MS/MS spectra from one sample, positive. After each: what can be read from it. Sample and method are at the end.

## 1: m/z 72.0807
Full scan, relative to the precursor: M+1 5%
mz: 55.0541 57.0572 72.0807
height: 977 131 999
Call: The ion is C4H10N+. Possibly formed in the source. Confidence 1.00. RT 475 s. Energy setting: 50.
Peak assignments: 72.0807 C4H10N+ (precursor); 55.0541 C4H7+

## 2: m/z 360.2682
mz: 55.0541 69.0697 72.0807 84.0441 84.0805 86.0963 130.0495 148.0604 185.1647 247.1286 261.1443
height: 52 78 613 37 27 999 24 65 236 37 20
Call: Ion C17H35N4O4+, likely [M+H]+ of C17H34N4O4; structure open. The selected precursor is its M+1 isotope peak. Confidence 0.91. The spectrum may be mixed. RT 474 s. Energy setting: 50.

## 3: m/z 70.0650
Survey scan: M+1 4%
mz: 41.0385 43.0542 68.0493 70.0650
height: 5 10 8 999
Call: The ion is C4H8N+. Possibly formed in the source. Confidence 0.99. RT 475 s. Energy setting: 50.
Peak assignments: 70.0650 C4H8N+ (precursor); 43.0542 C3H7+; 41.0385 C3H5+

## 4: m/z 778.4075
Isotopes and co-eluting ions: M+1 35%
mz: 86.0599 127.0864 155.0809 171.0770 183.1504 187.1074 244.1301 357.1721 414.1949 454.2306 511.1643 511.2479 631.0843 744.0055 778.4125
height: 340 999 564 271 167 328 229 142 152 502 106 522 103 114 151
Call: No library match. No formula scored well. Fragments with one fitting formula: 155.0809 C7H11N2O2+, 127.0864 C6H11N2O+, 86.0599 C4H8NO+. RT 473 s. Energy setting: 50.

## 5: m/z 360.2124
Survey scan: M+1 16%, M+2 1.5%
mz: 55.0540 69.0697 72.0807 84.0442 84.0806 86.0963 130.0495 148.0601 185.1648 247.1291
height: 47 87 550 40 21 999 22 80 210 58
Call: Tentatively Ile-Val-Glu, CCC(C)C(N)C(=O)NC(C(=O)NC(CCC(=O)O)C(=O)O)C(C)C or a related isomer (C16H29N3O6, [M+H]+). Likely class: Polypeptides. Confidence 0.52. RT 477 s. Energy setting: 50.
Peak assignments: 247.1291 C10H19N2O5+; 185.1648 C10H21N2O+; 148.0601 C5H10NO4+; 86.0963 C5H12N+; 72.0807 C4H10N+; 69.0697 C5H9+; 55.0540 C4H7+
Chance of each structure for C16H29N3O6 [M+H]+: Ile-Val-Glu, CCC(C)C(N)C(=O)NC(C(=O)NC(CCC(=O)O)C(=O)O)C(C)C (0.30); Leu-Val-Glu, CC(C)CC(N)C(=O)NC(C(=O)NC(CCC(=O)O)C(=O)O)C(C)C (0.06); Val-Ile-Glu, CCC(C)C(NC(=O)C(N)C(C)C)C(=O)NC(CCC(=O)O)C(=O)O (0.04); something else (0.60)

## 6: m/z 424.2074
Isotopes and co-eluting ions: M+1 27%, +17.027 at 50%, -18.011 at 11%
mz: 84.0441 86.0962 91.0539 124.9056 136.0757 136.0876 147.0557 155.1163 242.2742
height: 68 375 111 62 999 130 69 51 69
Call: Tentatively Tyr-Glu-Ile, CCC(C)C(NC(=O)C(CCC(=O)O)NC(=O)C(N)Cc1ccc(O)cc1)C(=O)O or a related isomer (C20H29N3O7, [M+H]+). Confidence 0.52. RT 473 s. Energy setting: 50.
Peak assignments: 147.0557 C8H7N2O+; 136.0876 C7H10N3+; 136.0757 C8H10NO+; 91.0539 C7H7+; 86.0962 C5H12N+; 84.0441 C4H6NO+

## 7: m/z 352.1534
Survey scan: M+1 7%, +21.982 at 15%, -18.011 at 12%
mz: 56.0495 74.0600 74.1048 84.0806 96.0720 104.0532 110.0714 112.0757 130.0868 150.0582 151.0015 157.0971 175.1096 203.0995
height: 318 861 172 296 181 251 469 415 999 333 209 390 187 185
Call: Tentatively Thr-Thr-Met, CSCCC(NC(=O)C(NC(=O)C(N)C(C)O)C(C)O)C(=O)O or a related isomer (C13H25N3O6S, [M+H]+). Confidence 0.52. RT 476 s. Energy setting: 50.
Peak assignments: 175.1096 C10H13N3+•; 157.0971 C7H13N2O2+; 150.0582 C5H12NO2S+; 130.0868 C6H12NO2+; 112.0757 C6H10NO+; 110.0714 C5H8N3+; 104.0532 C4H10NS+; 84.0806 C5H10N+; 74.0600 C3H8NO+; 56.0495 C3H6N+
Chance of each structure for C13H25N3O6S [M+H]+: Thr-Thr-Met, CSCCC(NC(=O)C(NC(=O)C(N)C(C)O)C(C)O)C(=O)O (0.46); something else (0.54)

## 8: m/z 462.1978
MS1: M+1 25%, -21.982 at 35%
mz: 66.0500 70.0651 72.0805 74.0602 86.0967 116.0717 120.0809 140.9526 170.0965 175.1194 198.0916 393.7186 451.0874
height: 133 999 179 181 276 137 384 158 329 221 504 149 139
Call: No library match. No formula scored well. Fragments with one fitting formula: 170.0965 C12H12N+, 120.0809 C8H10N+, 86.0967 C5H12N+, 74.0602 C3H8NO+, 72.0805 C4H10N+, 70.0651 C4H8N+. RT 475 s. Energy setting: 50.

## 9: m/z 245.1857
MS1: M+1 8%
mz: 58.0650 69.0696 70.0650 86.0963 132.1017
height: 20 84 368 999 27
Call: Tentatively H-Leu-Ile-OH, CCC(C)C(NC(=O)C(N)CC(C)C)C(=O)O or a related isomer (C12H24N2O3, [M+H]+). Likely class: Carboxylic acids and derivatives. Confidence 0.57. RT 476 s. Energy setting: 50.
Peak assignments: 86.0963 C5H12N+; 70.0650 C4H8N+; 69.0696 C5H9+

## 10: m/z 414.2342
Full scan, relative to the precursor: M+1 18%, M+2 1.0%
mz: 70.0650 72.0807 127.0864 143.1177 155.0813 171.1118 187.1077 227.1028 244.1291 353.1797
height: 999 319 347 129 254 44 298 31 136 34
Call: Tentatively CC(N)C(=O)NC(C(=O)NCC(=O)N1CCCC1C(=O)NC(C)C(=O)O)C(C)C or a related isomer (C18H31N5O6, [M+H]+). Likely class: Polypeptides. Confidence 0.51. RT 472 s. Energy setting: 50.
Peak assignments: 244.1291 C10H18N3O4+; 187.1077 C8H15N2O3+; 171.1118 C8H15N2O2+; 155.0813 C7H11N2O2+; 143.1177 C7H15N2O+; 127.0864 C6H11N2O+; 72.0807 C4H10N+; 70.0650 C4H8N+
Chance of each structure for C18H31N5O6 [M+H]+: CC(N)C(=O)NC(C(=O)NCC(=O)N1CCCC1C(=O)NC(C)C(=O)O)C(C)C (0.39); CC(NC(=O)C1CCCN1C(=O)CNC(=O)C(C)NC(=O)C(N)C(C)C)C(=O)O (in silico) (0.03); something else (0.58)

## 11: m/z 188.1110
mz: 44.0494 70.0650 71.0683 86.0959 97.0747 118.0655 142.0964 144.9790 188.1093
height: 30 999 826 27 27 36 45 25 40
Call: Tentatively Alanyl-proline, CC(N)C(=O)N1CCCC1C(=O)O or a related isomer (C8H14N2O3, [M+H]+). Likely class: Carboxylic acids and derivatives. The selected precursor is its M+1 isotope peak. Confidence 0.57. RT 474 s. Energy setting: 50.

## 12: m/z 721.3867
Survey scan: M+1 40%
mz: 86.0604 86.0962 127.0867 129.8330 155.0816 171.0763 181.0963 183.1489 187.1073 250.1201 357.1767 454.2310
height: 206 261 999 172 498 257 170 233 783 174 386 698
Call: Ion C33H53N8O10+, likely [M+H]+ of C33H52N8O10; structure open. Confidence 0.76. RT 472 s. Energy setting: 50.
Peak assignments: 357.1767 C15H25N4O6+; 187.1073 C8H15N2O3+; 183.1489 C10H19N2O+; 181.0963 C9H13N2O2+; 171.0763 C7H11N2O3+; 155.0816 C7H11N2O2+; 127.0867 C6H11N2O+; 86.0962 C5H12N+; 86.0604 C4H8NO+
Chance of each structure for C33H52N8O10 [M+H]+: CC(C)CC(NC(=O)C1CCCN1)C(=O)NCC(=O)N1CCCC1C(=O)N1CC(O)CC1C(=O)NCC(=O)N1CCCC1C(=O)NC(C)C(=O)O (in silico) (0.12); CCC(C)C(NC(=O)C1CCCN1)C(=O)NCC(=O)N1CCCC1C(=O)N1CC(O)CC1C(=O)NCC(=O)N1CCCC1C(=O)NC(C)C(=O)O (in silico) (0.03); something else (0.85)

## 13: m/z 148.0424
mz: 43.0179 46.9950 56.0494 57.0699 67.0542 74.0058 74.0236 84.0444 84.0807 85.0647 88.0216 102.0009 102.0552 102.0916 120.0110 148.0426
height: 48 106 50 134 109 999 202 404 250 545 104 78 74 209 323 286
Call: Ion C5H10NO2S+, likely [M+H]+ of C5H9NO2S; structure open. Confidence 0.80. The spectrum may be mixed. RT 474 s. Energy setting: 50.
Peak assignments: 148.0426 C5H10NO2S+ (precursor); 120.0110 C3H6NO2S+; 102.0552 C4H8NO2+; 102.0009 C3H4NOS+; 88.0216 C3H6NS+; 85.0647 C5H9O+; 84.0807 C5H10N+; 84.0444 C4H6NO+; 74.0236 C2H4NO2+; 74.0058 C2H4NS+; 67.0542 C5H7+; 57.0699 C4H9+; 56.0494 C3H6N+; 46.9950 CH3S+; 43.0179 C2H3O+

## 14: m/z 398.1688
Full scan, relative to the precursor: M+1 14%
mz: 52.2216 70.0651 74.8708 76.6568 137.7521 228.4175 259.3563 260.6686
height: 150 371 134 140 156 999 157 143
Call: The ion is C16H29KN3O6+. This ion alone may not settle the call. Some main peaks are unassigned, so the spectrum may be mixed. RT 474 s. Energy setting: 50.

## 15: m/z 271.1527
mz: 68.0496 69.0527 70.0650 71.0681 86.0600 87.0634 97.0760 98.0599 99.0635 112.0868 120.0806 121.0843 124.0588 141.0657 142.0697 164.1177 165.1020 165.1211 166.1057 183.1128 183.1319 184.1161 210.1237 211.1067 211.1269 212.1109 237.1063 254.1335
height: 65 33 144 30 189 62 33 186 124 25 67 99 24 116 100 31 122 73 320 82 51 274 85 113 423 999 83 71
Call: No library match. No formula scored well. Fragments with one fitting formula: 165.1020 C9H13N2O+, 120.0806 C8H10N+, 98.0599 C5H8NO+, 86.0600 C4H8NO+, 70.0650 C4H8N+, 68.0496 C4H6N+. The spectrum may be mixed. RT 473 s. Energy setting: 50.

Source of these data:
MS platform: Thermo Orbitrap Exploris 240
Run type: pooled QC
Run details: material: Bacterial cells
Study: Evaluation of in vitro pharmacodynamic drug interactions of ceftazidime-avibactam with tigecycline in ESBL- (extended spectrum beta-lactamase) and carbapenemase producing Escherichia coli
